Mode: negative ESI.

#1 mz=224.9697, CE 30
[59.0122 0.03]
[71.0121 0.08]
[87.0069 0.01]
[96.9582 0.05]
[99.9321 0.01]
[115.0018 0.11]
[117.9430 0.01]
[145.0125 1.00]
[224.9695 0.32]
Ion C5H5O8S-, likely [M-H]- of C5H6O8S; structure open. tR 65 s.
Peak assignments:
- 224.9695: C5H5O8S- precursor
- 145.0125: C5H5O5- loss of SO3
- 115.0018: C4H3O4-
- 96.9582: HO4S-
- 71.0121: C3H3O2-
Structure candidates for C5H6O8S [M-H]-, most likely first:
- O=C1OC(CO)C(O)=C1OS(=O)(=O)O (in silico) 11%
- O=C1OC(CO)C(OS(=O)(=O)O)=C1O (in silico) 6%
- not listed 83%

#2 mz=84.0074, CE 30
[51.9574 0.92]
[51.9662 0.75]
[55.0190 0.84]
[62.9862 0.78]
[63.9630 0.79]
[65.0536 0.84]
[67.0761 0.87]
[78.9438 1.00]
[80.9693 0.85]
Reads as inorganic or metal-containing ion. tR 77 s.

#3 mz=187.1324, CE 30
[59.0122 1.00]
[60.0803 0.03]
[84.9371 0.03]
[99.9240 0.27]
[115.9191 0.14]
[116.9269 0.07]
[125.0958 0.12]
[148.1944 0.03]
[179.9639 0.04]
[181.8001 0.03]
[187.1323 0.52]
Ion C10H19O3-, likely [M-H]- of C10H20O3; structure open. tR 78 s.
Peak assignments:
- 187.1323: C10H19O3- precursor
- 125.0958: C8H13O- loss of C2H6O2
- 59.0122: C2H3O2-
Structure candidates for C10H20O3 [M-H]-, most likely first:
- 3-Hydroxydecanoic acid, CCCCCCCC(O)CC(=O)O 26%
- not listed 74%

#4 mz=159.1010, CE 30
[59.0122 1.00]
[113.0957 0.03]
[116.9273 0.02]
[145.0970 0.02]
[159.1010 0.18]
Ion C8H15O3-, likely [M-H]- of C8H16O3; structure open. tR 82 s.
Peak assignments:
- 159.1010: C8H15O3- precursor
- 59.0122: C2H3O2-
Structure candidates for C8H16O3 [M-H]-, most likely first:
- 3-Hydroxyoctanoic acid, CCCCCC(O)CC(=O)O 21%
- not listed 79%

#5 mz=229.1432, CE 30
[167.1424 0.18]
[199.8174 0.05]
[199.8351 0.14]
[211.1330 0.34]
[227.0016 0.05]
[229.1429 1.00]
Tentatively Dodecanedioic acid, O=C(O)CCCCCCCCCCC(=O)O or a related isomer (C12H22O4, [M-H]-). Likely class: Fatty Acyls. tR 84 s.
Peak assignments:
- 229.1429: C12H21O4- precursor
- 211.1330: C12H19O3- loss of H2O
- 167.1424: C11H19O- loss of CH2O3
Structure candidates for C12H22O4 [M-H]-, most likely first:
- Dodecanedioic acid, O=C(O)CCCCCCCCCCC(=O)O 48%
- not listed 52%

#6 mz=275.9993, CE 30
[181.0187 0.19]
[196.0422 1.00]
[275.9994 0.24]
Ion C9H10NO5S2-, likely [M-H]- of C9H11NO5S2; structure open. tR 85 s.
Peak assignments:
- 275.9994: C9H10NO5S2- precursor
- 196.0422: C9H10NO2S- loss of SO3

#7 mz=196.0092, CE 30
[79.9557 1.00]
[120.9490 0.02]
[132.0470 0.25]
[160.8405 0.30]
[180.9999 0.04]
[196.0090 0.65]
Ion C5H10NO3S2-, likely [M-H]- of C5H11NO3S2; structure open. tR 89 s.
Peak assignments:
- 196.0090: C5H10NO3S2- precursor
- 132.0470: C5H10NOS- loss of O2S

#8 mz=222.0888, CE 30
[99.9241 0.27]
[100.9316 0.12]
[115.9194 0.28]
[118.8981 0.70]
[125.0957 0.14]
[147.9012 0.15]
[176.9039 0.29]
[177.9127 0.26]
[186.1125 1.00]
Composition C9H17ClNO3-; not identified further. This ion alone may not settle the call. Some main peaks are unassigned, so the spectrum may be mixed. tR 92 s.

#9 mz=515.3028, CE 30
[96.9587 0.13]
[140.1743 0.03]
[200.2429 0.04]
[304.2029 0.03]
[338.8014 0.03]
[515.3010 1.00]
Candidate ion formulas, none certain: C27H47O7S-, score 0.09. tR 92 s.

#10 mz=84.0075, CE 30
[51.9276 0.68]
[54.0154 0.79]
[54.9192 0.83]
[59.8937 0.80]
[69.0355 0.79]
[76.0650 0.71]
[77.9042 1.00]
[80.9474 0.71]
Reads as inorganic or metal-containing ion. tR 177 s.

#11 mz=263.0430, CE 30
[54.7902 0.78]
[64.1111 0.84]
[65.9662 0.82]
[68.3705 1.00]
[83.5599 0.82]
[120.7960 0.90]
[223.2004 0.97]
Composition C9H12ClN2O5-; not identified further. This ion alone may not settle the call. Some main peaks are unassigned, so the spectrum may be mixed. tR 196 s.

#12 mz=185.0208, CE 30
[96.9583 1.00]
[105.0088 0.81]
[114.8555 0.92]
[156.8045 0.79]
Reads as inorganic or metal-containing ion. tR 260 s.

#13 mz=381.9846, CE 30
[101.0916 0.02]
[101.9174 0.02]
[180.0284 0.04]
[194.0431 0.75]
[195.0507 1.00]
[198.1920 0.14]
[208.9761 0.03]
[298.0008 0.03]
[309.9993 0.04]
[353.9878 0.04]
Candidate ion formulas, none certain: C14H10NO8P2-, score 0.13. tR 269 s.

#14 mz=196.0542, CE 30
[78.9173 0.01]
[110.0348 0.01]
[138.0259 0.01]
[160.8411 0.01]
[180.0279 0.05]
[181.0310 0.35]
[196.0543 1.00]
Composition C7H7N4O3-; not identified further. The selected precursor is its M+1 isotope peak. tR 272 s.

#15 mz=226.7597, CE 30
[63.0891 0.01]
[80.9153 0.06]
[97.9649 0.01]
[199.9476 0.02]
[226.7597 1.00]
Reads as inorganic or metal-containing ion. tR 273 s.

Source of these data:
Source: Homo sapiens
Acquired on: Thermo Q Exactive Plus Orbitrap
Study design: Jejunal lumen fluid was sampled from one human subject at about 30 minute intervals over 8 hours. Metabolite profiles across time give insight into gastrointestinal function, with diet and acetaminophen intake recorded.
Material: jejunum lumen supernatant
Method: HILIC, negative mode
Time: time point 20
Run details: factor: Time point 20
Project: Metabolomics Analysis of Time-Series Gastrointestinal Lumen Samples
